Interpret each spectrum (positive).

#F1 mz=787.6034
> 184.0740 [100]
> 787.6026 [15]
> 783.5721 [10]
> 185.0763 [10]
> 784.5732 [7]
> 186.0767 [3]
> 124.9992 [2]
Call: Ion formula C44H85NO8P+; adduct and structure open. What was isolated is the M+1 isotope of that ion. Retention 16.0 min.

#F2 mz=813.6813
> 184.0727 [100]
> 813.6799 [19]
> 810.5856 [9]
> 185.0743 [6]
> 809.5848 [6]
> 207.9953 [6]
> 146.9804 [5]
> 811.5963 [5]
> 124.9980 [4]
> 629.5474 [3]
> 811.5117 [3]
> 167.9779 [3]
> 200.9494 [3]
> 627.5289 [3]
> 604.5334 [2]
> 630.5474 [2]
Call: Likely the lipid SM 42:2;O2 (C47H93N2O6P, [M+H]+). Retention 14.0 min.

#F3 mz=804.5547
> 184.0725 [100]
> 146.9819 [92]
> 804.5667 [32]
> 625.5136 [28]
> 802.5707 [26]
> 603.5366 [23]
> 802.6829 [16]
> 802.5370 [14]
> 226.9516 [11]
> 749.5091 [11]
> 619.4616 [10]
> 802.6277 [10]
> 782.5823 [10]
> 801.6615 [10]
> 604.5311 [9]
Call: Ion formula C46H79NO8P+; adduct and structure open. This scan alone may not settle the call. Retention 14.0 min.

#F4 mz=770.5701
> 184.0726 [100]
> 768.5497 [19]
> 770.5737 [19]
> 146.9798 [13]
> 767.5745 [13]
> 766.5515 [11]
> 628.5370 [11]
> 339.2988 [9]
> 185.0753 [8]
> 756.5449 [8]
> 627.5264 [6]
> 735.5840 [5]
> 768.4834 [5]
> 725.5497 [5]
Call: C43H81NO8P+; most likely C43H80NO8P as [M+H]+. No structure assigned. Likely class: Glycerophospholipids. Retention 16.0 min.

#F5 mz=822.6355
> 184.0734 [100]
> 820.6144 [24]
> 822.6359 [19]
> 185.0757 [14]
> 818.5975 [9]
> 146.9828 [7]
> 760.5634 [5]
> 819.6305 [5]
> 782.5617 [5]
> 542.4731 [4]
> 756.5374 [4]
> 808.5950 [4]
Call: A weak lead: PC O-40:5, C48H88NO7P, [M+H]+. This scan alone may not settle the call. Retention 15.8 min.

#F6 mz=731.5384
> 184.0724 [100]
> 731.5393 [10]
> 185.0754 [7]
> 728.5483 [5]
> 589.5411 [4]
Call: Likely the lipid PC 32:2 (C40H76NO8P, [M+H]+). What was isolated is the M+1 isotope of that ion. Retention 15.3 min.

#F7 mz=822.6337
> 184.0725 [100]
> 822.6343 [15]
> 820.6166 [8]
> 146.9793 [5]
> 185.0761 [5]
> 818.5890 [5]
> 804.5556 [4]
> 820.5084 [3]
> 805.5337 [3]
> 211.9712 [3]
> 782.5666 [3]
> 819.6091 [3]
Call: A weak lead: PC O-40:5, C48H88NO7P, [M+H]+. This scan alone may not settle the call. Retention 16.0 min.

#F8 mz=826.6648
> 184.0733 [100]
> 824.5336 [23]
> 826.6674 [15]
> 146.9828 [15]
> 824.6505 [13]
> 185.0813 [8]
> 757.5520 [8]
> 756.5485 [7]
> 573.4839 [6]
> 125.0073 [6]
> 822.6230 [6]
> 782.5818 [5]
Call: C48H93NO7P+; most likely C48H92NO7P as [M+H]+. No structure assigned. This scan alone may not settle the call. Retention 12.4 min.

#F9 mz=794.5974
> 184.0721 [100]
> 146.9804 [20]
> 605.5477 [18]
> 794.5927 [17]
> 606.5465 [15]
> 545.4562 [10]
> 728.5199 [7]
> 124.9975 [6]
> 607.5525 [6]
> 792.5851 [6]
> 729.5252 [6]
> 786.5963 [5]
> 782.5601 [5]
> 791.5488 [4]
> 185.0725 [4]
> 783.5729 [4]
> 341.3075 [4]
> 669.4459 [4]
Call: Tentative composition C44H86NNaO7P+. This ion alone may not settle the call. Retention 16.3 min.

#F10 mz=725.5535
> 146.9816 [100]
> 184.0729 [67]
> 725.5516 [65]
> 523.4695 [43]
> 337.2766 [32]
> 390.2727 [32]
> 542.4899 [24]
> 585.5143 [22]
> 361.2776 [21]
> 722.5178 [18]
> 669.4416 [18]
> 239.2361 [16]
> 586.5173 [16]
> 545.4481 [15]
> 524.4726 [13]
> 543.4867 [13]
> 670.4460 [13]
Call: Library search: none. Formula candidates: C39H79N2NaO6P+, score 0.10. Retention 16.5 min.

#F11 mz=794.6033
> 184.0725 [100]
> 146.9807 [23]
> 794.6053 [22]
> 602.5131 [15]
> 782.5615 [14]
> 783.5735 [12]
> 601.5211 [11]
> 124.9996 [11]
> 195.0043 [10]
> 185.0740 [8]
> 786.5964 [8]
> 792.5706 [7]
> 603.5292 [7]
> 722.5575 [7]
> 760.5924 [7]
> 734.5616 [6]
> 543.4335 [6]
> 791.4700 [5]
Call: Likely the lipid PC O-38:5 (C46H84NO7P, [M+H]+). Retention 12.4 min.

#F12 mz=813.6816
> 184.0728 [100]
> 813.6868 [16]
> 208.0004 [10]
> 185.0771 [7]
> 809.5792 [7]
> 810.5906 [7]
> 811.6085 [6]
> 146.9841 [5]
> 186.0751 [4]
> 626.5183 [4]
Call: C47H94N2O6P+; most likely C47H93N2O6P as [M+H]+. No structure assigned. Likely class: Sphingolipids. Retention 15.3 min.

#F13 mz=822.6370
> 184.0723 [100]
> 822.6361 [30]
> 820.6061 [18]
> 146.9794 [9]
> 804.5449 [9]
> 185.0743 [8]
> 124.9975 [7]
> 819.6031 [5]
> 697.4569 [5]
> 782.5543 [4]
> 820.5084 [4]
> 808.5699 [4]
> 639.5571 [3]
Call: A weak lead: PC O-40:5, C48H88NO7P, [M+H]+. This scan alone may not settle the call. Retention 16.0 min.

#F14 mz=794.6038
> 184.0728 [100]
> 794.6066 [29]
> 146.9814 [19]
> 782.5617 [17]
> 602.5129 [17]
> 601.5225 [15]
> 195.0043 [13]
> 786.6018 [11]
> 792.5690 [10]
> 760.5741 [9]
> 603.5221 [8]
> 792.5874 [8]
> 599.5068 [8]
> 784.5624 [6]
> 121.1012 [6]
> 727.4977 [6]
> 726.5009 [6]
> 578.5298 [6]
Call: C46H85NO7P+; most likely C46H84NO7P as [M+H]+. No structure assigned. Retention 12.4 min.

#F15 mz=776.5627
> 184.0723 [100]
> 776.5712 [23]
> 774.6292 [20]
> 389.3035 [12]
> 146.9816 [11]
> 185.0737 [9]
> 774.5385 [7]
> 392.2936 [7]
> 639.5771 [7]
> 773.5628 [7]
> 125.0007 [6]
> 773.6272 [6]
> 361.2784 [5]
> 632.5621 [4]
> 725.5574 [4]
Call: Tentative composition C45H79NO7P+. Retention 16.2 min.

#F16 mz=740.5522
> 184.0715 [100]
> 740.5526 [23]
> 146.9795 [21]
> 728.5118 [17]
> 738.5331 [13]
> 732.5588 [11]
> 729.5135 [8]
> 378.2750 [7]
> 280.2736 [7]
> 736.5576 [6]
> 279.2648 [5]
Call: Tentative composition C40H80NNaO7P+. This ion alone may not settle the call. Retention 16.4 min.

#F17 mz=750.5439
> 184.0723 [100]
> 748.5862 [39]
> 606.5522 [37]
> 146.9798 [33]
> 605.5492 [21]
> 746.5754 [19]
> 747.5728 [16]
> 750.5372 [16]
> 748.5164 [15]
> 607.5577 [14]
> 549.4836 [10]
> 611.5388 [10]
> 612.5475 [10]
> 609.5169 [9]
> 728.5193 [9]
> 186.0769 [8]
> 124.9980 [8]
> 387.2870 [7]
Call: Tentative composition C40H81NO7PS+. Retention 16.4 min.

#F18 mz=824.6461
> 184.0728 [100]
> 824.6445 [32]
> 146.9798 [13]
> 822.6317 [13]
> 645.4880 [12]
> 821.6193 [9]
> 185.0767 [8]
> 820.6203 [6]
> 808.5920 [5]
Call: C48H91NO7P+; most likely C48H90NO7P as [M+H]+. No structure assigned. Retention 15.8 min.

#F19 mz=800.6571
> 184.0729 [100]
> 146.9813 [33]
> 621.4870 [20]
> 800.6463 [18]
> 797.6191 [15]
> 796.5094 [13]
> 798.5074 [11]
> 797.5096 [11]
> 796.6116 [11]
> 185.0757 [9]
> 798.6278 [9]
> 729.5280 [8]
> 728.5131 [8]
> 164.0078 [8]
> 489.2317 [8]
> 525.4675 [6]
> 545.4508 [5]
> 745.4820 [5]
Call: A weak lead: PC O-38:2, C46H90NO7P, [M+H]+. This scan alone may not settle the call. Retention 16.3 min.

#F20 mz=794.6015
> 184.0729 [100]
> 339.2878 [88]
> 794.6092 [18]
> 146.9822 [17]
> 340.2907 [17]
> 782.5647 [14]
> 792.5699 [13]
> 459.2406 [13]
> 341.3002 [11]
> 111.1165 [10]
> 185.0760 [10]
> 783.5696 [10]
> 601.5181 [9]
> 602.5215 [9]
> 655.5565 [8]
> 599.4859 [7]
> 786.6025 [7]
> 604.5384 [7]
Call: C46H85NO7P+; most likely C46H84NO7P as [M+H]+. No structure assigned. Likely class: Glycerophospholipids. This scan alone may not settle the call. Retention 12.6 min.

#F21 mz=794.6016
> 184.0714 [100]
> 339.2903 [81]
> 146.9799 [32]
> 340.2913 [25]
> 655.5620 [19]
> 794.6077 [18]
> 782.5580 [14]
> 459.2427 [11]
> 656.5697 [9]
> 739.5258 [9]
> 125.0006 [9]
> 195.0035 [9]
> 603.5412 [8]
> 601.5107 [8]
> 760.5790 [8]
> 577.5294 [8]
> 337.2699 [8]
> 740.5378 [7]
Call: Ion formula C46H85NO7P+; adduct and structure open. Likely class: Glycerophospholipids. This scan alone may not settle the call. Retention 12.7 min.

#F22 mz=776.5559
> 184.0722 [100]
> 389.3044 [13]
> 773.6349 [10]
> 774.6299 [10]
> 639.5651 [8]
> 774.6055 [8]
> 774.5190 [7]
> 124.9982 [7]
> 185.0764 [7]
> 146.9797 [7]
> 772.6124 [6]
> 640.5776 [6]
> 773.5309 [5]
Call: Tentative composition C45H79NO7P+. This scan alone may not settle the call. Retention 16.0 min.

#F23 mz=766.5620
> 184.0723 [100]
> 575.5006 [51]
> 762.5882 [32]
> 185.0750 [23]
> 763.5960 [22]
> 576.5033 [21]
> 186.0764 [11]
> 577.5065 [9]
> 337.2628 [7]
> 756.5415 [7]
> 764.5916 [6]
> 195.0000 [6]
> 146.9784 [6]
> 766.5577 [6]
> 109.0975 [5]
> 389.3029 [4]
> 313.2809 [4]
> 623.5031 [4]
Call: Tentative composition C40H81NO10P+. This scan alone may not settle the call. Retention 12.3 min.

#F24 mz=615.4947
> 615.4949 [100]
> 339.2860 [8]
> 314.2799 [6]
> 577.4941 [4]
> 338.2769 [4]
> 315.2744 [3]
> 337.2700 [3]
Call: Tentative composition C37H68NaO5+. Retention 13.3 min.

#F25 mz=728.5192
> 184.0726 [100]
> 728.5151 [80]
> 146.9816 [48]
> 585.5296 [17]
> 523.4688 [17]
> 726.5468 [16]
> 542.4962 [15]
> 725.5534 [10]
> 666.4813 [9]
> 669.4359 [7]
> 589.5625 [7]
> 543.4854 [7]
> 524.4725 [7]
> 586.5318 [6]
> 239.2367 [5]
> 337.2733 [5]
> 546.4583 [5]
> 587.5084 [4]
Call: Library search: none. Formula candidates: C38H76NNaO8P+, score 0.31. Retention 16.2 min.

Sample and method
Organism: Homo sapiens
Instrument: maXis
Study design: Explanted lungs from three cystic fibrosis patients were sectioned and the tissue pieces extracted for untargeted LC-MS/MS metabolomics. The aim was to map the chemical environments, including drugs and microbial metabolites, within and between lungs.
Sample: clinical group: cystic fibrosis; extract: ethyl acetate:methanol:water 2:2:1; material: lung tissue
Data set: Cystic Fibrosis Human lung tissue
